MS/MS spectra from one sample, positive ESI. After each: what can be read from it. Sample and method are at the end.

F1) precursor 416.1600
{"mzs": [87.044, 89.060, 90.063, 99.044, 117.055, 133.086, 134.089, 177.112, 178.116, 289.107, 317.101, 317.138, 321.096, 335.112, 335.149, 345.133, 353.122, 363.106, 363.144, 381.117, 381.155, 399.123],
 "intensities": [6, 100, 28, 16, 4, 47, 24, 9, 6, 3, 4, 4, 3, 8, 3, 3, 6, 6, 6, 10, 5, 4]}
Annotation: Small ions: 133.086 C6H13O3+, 99.044 C5H7O2+, 89.060 C4H9O2+, 87.044 C4H7O2+. Often a marker: 133.086 (polyethylene glycol unit), 89.060 (polyethylene glycol unit); isomers are possible. Retention 230 s.

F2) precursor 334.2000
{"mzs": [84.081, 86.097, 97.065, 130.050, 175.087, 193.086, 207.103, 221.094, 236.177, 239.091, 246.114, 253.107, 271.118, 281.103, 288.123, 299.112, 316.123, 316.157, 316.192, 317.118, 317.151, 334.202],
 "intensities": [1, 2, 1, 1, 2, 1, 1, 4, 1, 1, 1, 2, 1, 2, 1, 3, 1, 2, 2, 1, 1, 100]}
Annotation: Tentative composition C19H28NO4+. A better scan would help confirm this. Retention 227 s.

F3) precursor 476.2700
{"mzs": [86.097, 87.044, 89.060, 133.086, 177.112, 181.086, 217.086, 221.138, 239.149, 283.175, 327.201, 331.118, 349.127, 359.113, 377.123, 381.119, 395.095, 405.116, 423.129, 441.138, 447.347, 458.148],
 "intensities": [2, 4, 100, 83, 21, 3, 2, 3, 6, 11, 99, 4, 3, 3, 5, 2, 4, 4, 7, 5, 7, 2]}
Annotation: C19H42NO12+; most likely C19H38O12 as [M+NH4]+. No structure assigned. Retention 204 s.
Ranked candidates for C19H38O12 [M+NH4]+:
  OCCOCCOCCOCCOCCOCCOCCOC1OCC(O)C(O)C1O (in silico), p=14%
  OCCOCCOCCOCCOCCOCCOCCOC1OC(CO)C(O)C1O (in silico), p=3%
  not listed, p=83%
Annotated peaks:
  m/z 89.060 C4H9O2+
  m/z 133.086 C6H13O3+
  m/z 177.112 C8H17O4+
  m/z 239.149 C10H23O6+
  m/z 283.175 C12H27O7+
  m/z 327.201 C14H31O8+

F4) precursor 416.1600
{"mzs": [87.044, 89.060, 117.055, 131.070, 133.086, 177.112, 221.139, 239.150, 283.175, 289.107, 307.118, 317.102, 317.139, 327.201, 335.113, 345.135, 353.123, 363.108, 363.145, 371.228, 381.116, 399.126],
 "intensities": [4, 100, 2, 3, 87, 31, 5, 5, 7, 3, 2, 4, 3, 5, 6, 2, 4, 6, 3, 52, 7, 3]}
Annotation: Small ions: 133.086 C6H13O3+, 89.060 C4H9O2+. Often a marker: 133.086 (polyethylene glycol unit), 89.060 (polyethylene glycol unit); isomers are possible. Retention 212 s.

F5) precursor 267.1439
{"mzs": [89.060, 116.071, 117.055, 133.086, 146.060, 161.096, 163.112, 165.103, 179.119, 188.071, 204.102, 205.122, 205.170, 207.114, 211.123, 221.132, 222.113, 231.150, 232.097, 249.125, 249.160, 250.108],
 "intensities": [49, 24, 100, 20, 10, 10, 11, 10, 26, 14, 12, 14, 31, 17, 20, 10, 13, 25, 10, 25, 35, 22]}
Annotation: C11H23O7+; most likely C11H22O7 as [M+H]+. No structure assigned. Retention 203 s.

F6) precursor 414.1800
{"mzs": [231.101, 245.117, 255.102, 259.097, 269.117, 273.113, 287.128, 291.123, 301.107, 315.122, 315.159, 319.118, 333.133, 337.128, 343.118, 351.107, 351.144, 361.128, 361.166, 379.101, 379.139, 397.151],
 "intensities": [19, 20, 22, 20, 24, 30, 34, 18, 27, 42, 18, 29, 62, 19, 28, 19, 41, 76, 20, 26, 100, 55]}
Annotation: Likely metal adduct ion. Retention 256 s.

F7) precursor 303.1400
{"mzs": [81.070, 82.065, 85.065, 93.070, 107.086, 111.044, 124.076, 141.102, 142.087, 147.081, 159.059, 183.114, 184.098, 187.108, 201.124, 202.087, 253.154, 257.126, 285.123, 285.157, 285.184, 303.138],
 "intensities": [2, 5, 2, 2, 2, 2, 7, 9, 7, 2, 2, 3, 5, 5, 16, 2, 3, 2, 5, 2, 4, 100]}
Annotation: Small ions: 111.044 C6H7O2+, 107.086 C8H11+, 93.070 C7H9+, 85.065 C5H9O+, 82.065 C5H8N+, 81.070 C6H9+. Retention 226 s.

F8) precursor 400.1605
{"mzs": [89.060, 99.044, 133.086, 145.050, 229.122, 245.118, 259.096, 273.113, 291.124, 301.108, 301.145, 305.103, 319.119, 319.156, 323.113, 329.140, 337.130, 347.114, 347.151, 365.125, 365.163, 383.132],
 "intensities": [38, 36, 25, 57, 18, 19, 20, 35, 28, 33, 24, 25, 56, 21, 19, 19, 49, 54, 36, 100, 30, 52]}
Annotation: C18H26NO9+; most likely C18H22O9 as [M+NH4]+. No structure assigned. Retention 235 s.

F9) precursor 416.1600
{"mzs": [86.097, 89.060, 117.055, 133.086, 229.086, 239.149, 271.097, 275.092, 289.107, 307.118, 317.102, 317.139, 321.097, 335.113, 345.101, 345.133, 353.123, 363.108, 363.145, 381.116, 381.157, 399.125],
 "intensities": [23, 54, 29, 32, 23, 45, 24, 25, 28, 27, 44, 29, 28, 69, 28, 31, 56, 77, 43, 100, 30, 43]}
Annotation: Small ions: 133.086 C6H13O3+, 117.055 C5H9O3+, 89.060 C4H9O2+, 86.097 C5H12N+. Often a marker: 133.086 (polyethylene glycol unit), 89.060 (polyethylene glycol unit), 86.097 (leucine or isoleucine immonium); isomers are possible. Retention 205 s.

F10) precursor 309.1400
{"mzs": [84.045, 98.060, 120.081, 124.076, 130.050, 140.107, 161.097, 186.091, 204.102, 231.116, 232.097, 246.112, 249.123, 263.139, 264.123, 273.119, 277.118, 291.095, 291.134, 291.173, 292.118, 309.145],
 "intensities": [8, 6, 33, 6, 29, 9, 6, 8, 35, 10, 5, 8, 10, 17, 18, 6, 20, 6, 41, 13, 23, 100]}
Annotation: Mass differences fit 2 H2O to 273.119. Small ions: 130.050 C5H8NO3+, 124.076 C7H10NO+, 120.081 C8H10N+, 98.060 C5H8NO+, 84.045 C4H6NO+. Often a marker: 120.081 (phenylalanine immonium), 84.045 (glutamate or glutamine fragment); isomers are possible. Retention 206 s.

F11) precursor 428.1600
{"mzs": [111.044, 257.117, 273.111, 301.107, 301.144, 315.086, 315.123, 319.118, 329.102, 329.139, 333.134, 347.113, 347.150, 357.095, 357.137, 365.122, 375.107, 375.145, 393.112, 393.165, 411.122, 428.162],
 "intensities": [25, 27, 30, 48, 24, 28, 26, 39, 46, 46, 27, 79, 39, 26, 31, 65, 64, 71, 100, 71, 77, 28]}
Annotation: Likely metal adduct ion. Retention 221 s.

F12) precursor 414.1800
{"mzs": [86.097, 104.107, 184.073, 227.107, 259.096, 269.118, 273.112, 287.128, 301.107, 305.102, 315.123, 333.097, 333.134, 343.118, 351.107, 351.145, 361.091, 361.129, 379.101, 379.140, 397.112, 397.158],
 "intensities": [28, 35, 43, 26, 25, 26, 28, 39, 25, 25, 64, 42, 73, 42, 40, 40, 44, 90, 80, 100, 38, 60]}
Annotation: Likely metal adduct ion. Retention 219 s.

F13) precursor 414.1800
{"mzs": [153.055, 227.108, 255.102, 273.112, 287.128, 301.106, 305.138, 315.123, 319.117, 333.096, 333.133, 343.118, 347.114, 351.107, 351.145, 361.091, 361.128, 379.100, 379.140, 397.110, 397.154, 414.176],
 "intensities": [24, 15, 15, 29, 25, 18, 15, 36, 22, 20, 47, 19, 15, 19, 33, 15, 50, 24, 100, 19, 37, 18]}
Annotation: Likely metal adduct ion. Retention 244 s.

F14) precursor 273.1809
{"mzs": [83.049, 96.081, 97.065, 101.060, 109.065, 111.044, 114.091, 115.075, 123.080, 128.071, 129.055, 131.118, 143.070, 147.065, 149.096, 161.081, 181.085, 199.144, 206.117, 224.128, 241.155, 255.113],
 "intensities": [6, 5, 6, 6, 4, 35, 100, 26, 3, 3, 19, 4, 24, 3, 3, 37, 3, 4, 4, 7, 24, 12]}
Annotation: C13H25N2O4+; most likely C13H24N2O4 as [M+H]+. No structure assigned. Likely class: Fatty Acyls. Retention 233 s.
Ranked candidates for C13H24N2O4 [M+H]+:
  NC(=O)CCCCCNC(=O)CCCCCC(=O)O (in silico), p=7%
  COC(=O)CCCCC(=O)NCCCCCC(N)=O (in silico), p=5%
  not listed, p=88%
Annotated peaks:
  m/z 83.049 C5H7O+
  m/z 96.081 C6H10N+
  m/z 97.065 C6H9O+
  m/z 101.060 C5H9O2+
  m/z 111.044 C6H7O2+
  m/z 114.091 C6H12NO+
  m/z 115.075 C6H11O2+
  m/z 129.055 C6H9O3+
  m/z 131.118 C6H15N2O+
  m/z 143.070 C7H11O3+
  m/z 161.081 C7H13O4+
  m/z 206.117 C12H16NO2+ loss of CH9NO2
  m/z 224.128 C12H18NO3+ loss of CH7NO
  m/z 241.155 C12H21N2O3+ loss of CH4O

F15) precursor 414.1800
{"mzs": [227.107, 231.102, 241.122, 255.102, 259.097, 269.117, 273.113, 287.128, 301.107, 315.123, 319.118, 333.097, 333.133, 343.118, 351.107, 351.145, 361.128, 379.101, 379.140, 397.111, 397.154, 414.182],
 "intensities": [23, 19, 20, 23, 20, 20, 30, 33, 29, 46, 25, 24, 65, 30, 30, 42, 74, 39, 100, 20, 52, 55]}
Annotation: Likely metal adduct ion. Retention 238 s.

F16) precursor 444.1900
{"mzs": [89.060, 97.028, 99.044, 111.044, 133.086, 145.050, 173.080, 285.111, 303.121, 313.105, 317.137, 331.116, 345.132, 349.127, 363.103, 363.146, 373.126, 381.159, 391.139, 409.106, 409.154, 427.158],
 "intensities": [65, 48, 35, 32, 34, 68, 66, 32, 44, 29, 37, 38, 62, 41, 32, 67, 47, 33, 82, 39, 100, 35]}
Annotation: Small ions: 145.050 C6H9O4+, 133.086 C6H13O3+, 111.044 C6H7O2+, 99.044 C5H7O2+, 97.028 C5H5O2+, 89.060 C4H9O2+. Often a marker: 133.086 (polyethylene glycol unit), 89.060 (polyethylene glycol unit); isomers are possible. Retention 254 s.

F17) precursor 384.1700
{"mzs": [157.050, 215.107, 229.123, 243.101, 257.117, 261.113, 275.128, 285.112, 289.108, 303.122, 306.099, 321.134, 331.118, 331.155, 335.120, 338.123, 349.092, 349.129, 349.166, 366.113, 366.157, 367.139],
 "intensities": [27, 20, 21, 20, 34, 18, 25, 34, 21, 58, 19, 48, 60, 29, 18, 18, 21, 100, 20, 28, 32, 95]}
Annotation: Small ions: 157.050 C7H9O4+. Retention 234 s.

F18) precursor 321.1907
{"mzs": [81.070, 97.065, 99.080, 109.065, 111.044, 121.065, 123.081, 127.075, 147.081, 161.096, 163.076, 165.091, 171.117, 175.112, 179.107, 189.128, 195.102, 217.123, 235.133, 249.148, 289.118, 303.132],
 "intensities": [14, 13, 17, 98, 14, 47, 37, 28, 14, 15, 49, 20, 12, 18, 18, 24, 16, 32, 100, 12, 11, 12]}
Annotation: Tentative formulas, best first: C15H29O7+ (89% of fragment height). The first would be C15H28O7 as [M+H]+. If C15H29O7+: main product ions: 249.148 C15H21O3+, 235.133 C14H19O3+, 217.123 C14H17O2+, 189.128 C13H17O+, 175.112 C12H15O+, 171.117 C13H15+, 165.091 C10H13O2+, 163.076 C10H11O2+, 161.096 C11H13O+, 147.081 C10H11O+, 127.075 C7H11O2+, 123.081 C8H11O+, 121.065 C8H9O+, 111.044 C6H7O2+, 109.065 C7H9O+, 99.080 C6H11O+, 97.065 C6H9O+, 81.070 C6H9+. Retention 216 s.

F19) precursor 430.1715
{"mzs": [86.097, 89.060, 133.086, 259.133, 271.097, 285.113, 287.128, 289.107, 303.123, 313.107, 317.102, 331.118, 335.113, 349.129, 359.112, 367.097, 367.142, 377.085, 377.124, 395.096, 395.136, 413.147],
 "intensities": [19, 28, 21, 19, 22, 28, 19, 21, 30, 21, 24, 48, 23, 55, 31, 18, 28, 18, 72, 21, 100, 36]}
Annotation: C19H28NO10+; most likely C19H24O10 as [M+NH4]+. No structure assigned. Retention 212 s.
Annotated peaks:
  m/z 89.060 C4H9O2+
  m/z 133.086 C6H13O3+
  m/z 259.133 C16H19O3+
  m/z 271.097 C16H15O4+
  m/z 285.113 C17H17O4+
  m/z 287.128 C17H19O4+
  m/z 289.107 C16H17O5+
  m/z 303.123 C17H19O5+
  m/z 313.107 C18H17O5+
  m/z 317.102 C17H17O6+
  m/z 331.118 C18H19O6+ loss of CH9NO4
  m/z 335.113 C17H19O7+ loss of C2H9NO3
  m/z 349.129 C18H21O7+ loss of CH7NO3
  m/z 359.112 C19H19O7+ loss of H9NO3
  m/z 377.124 C19H21O8+ loss of 2 H2O + NH3

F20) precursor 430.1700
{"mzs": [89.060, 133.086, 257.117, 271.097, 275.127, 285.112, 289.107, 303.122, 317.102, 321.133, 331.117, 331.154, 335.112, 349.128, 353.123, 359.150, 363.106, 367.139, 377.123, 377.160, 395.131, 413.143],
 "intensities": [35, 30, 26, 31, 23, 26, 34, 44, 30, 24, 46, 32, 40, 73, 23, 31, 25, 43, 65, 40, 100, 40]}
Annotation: C19H28NO10+; most likely C19H24O10 as [M+NH4]+. No structure assigned. Retention 257 s.
Annotated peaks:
  m/z 89.060 C4H9O2+
  m/z 133.086 C6H13O3+
  m/z 257.117 C16H17O3+
  m/z 271.097 C16H15O4+
  m/z 275.127 C16H19O4+
  m/z 285.112 C17H17O4+
  m/z 289.107 C16H17O5+
  m/z 303.122 C17H19O5+
  m/z 317.102 C17H17O6+
  m/z 321.133 C17H21O6+
  m/z 331.117 C18H19O6+ loss of CH9NO4
  m/z 335.112 C17H19O7+ loss of C2H9NO3
  m/z 349.128 C18H21O7+ loss of CH7NO3
  m/z 353.123 C17H21O8+ loss of C2H7NO2
  m/z 367.139 C18H23O8+ loss of CH5NO2
  m/z 377.123 C19H21O8+ loss of 2 H2O + NH3
  m/z 413.143 C19H25O10+ loss of NH3

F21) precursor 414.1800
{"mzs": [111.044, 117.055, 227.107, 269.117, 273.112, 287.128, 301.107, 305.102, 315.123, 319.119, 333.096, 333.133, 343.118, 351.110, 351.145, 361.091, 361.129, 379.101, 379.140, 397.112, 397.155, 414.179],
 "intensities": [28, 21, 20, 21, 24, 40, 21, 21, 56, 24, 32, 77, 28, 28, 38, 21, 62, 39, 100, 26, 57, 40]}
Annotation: Likely metal adduct ion. Retention 232 s.

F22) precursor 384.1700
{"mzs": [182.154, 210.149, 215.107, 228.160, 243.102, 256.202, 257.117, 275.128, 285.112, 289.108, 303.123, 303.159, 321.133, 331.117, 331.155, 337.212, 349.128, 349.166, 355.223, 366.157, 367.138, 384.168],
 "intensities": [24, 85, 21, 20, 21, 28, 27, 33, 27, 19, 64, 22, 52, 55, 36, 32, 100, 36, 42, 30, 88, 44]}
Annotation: Likely metal adduct ion. Retention 259 s.

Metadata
Source given for the study: environmental samples
Instrument: Q Exactive
Sample: material: reef seawater dissolved organic matter (PPL extract); extract: solid-phase extraction (PPL); setting: coral reef, Moorea
Study: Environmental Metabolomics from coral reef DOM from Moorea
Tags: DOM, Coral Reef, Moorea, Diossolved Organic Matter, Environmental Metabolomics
